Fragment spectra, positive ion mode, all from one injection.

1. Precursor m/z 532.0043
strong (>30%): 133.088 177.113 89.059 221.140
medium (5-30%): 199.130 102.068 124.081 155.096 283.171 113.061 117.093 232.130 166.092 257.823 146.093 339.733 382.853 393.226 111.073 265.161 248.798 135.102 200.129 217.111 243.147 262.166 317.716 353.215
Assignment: Fragments with one fitting formula: 135.102 C6H15O3+, 89.059 C4H9O2+. Possible markers: 89.059 (polyethylene glycol unit). No formula scored well. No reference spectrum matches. It comes off at 3.8 min.

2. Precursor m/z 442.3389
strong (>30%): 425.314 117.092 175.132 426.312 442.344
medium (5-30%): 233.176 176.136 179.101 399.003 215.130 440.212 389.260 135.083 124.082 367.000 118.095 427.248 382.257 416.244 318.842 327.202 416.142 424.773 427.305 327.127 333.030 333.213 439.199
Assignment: Ion formula probably C21H48NO8+. This scan alone may not settle the call. It comes off at 4.1 min.

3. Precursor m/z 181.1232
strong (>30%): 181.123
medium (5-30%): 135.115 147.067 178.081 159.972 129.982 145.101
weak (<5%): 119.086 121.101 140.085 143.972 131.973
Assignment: Ion C11H17O2+, likely [M+H]+ of C11H16O2; structure open. This scan alone may not settle the call. Confidence 0.82. It comes off at 4.1 min.
Peak assignments: m/z 181.123 precursor | m/z 145.101 C11H13+ | m/z 135.115 C10H15+ | m/z 121.101 C9H13+ | m/z 119.086 C9H11+
Possible structures for C11H16O2 [M+H]+ (probability): Dihydroactinidiolide, CC1(C)CCCC2(C)OC(=O)C=C12 (39%) | 9-oxatricyclo[6.2.2.01,6]dodecan-10-one, O=C1OC2CCC13CCCCC3C2 (4%) | 3-methyl-5,5-bis(prop-2-enyl)oxolan-2-one, C=CCC1(CC=C)CC(C)C(=O)O1 (4%) | not listed (53%)

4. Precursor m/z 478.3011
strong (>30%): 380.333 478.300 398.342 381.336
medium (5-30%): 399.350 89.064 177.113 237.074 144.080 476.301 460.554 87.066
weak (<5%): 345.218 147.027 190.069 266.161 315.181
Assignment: Ion formula probably C27H44NO4S+. It comes off at 3.9 min.

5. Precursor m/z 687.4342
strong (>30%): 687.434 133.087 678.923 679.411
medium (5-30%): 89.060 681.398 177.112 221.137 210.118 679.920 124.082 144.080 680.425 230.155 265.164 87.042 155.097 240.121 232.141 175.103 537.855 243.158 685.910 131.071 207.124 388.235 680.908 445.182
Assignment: Fragments with one fitting formula: 144.080 C10H10N+, 89.060 C4H9O2+. Possible markers: 89.060 (polyethylene glycol unit). No formula scored well. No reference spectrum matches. It comes off at 3.7 min.

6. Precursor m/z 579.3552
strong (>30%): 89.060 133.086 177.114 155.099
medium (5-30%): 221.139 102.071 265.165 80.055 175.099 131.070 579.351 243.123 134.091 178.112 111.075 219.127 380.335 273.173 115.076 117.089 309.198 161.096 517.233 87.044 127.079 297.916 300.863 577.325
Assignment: Ion formula probably C32H51O9+. This scan alone may not settle the call. It comes off at 3.9 min.

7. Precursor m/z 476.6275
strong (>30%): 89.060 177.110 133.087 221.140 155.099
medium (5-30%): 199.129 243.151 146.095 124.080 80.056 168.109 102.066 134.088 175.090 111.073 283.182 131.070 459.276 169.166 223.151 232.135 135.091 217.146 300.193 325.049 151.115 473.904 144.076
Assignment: Fragments with one fitting formula: 144.076 C5H10N3O2+, 89.060 C4H9O2+. Possible markers: 89.060 (polyethylene glycol unit). No formula scored well. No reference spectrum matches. It comes off at 3.7 min.

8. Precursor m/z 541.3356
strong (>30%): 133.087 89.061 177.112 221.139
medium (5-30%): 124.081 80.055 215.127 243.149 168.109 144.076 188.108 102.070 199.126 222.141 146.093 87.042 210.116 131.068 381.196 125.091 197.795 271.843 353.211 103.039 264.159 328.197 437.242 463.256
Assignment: Fragments with one fitting formula: 144.076 C5H10N3O2+, 103.039 C4H7O3+, 89.061 C4H9O2+. Possible markers: 89.061 (polyethylene glycol unit). No formula scored well. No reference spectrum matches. It comes off at 3.8 min.

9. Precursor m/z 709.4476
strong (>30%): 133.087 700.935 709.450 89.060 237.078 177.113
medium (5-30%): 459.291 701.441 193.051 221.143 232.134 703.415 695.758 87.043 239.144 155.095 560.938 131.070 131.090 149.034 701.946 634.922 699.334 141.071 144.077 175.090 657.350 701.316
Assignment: Ion formula probably C34H65N2O13+. Another ion of the same compound would help confirm this. It comes off at 3.7 min.

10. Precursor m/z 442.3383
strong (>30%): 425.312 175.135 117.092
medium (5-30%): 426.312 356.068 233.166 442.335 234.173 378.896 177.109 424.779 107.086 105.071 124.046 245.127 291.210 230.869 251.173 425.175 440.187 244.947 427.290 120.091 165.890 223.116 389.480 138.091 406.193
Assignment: Ion formula probably C21H48NO8+. Confidence 0.58. It comes off at 4.0 min.
Peak assignments: m/z 442.335 precursor | m/z 425.312 C21H45O8+ | m/z 223.116 C9H19O6+ | m/z 175.135 C12H17N+• | m/z 107.086 C8H11+

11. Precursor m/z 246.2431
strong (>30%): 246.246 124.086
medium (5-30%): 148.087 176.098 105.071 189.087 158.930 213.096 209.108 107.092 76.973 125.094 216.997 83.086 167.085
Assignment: No formula scored well. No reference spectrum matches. It comes off at 4.1 min.

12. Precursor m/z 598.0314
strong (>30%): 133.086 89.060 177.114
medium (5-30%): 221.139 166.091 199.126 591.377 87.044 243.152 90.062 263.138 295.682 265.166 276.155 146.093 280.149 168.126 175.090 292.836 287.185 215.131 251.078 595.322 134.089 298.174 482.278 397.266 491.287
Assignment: Fragments with one fitting formula: 89.060 C4H9O2+, 87.044 C4H7O2+. Possible markers: 89.060 (polyethylene glycol unit). No formula scored well. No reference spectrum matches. It comes off at 3.9 min.

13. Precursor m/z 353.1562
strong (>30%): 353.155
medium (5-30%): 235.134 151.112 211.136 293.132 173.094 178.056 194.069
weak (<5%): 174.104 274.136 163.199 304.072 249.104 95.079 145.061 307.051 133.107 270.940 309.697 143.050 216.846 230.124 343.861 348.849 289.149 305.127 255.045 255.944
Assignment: The ion is C16H26NaO7+. This scan alone may not settle the call. It comes off at 4.2 min.

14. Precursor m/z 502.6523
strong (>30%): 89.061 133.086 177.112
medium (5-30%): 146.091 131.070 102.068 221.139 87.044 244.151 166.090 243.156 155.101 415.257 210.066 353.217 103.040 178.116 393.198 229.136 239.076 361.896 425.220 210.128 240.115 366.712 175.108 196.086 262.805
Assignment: Fragments with one fitting formula: 146.091 C5H12N3O2+, 87.044 C4H7O2+. No formula scored well. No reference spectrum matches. It comes off at 3.8 min.

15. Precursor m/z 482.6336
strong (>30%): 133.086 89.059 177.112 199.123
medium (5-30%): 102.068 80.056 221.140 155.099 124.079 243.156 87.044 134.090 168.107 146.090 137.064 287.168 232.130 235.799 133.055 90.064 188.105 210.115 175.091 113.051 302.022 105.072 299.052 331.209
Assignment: Fragments with one fitting formula: 89.059 C4H9O2+, 87.044 C4H7O2+. Possible markers: 89.059 (polyethylene glycol unit). No formula scored well. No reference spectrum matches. It comes off at 3.7 min.

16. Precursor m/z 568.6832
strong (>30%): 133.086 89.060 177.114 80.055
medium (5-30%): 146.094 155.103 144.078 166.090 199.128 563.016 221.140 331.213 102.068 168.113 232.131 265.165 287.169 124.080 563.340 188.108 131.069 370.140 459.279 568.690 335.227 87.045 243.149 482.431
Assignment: Fragments with one fitting formula: 89.060 C4H9O2+, 87.045 C4H7O2+. Possible markers: 89.060 (polyethylene glycol unit). No formula scored well. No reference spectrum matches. It comes off at 3.8 min.

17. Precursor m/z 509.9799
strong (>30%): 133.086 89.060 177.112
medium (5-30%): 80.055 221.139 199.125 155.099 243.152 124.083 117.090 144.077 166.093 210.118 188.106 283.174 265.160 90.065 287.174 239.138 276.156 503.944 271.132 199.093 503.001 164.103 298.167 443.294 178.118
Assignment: Fragments with one fitting formula: 89.060 C4H9O2+. Possible markers: 89.060 (polyethylene glycol unit). No formula scored well. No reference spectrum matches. It comes off at 3.8 min.

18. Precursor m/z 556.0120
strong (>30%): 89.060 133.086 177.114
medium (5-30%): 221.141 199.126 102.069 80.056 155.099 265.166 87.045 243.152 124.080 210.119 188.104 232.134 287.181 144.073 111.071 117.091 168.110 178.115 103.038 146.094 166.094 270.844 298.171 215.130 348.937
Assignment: Fragments with one fitting formula: 103.038 C4H7O3+, 89.060 C4H9O2+. Possible markers: 89.060 (polyethylene glycol unit). No formula scored well. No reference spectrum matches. It comes off at 3.8 min.

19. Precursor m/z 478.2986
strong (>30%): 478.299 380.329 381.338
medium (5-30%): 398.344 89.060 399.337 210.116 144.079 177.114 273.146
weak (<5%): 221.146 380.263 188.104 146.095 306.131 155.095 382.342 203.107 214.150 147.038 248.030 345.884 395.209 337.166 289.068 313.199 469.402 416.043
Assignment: Ion formula probably C27H44NO4S+. Confidence 0.63. It comes off at 3.9 min.
Peak assignments: m/z 478.299 precursor | m/z 381.338 C27H43N+• | m/z 380.329 C27H42N+ | m/z 380.263 C22H38NO2S+ | m/z 313.199 C21H29S+ | m/z 210.116 C8H20NO3S+ | m/z 203.107 C13H15O2+ | m/z 146.095 C10H12N+

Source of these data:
Species: Homo sapiens
Acquired on: maXis
Study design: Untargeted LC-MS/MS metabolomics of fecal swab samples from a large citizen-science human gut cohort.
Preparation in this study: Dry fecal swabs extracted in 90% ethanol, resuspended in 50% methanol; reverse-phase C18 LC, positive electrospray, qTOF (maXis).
Material: feces
Extract: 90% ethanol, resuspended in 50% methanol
Clinical group: unhealthy (not otherwise specified)
Data set: AmericanGut3K dataset
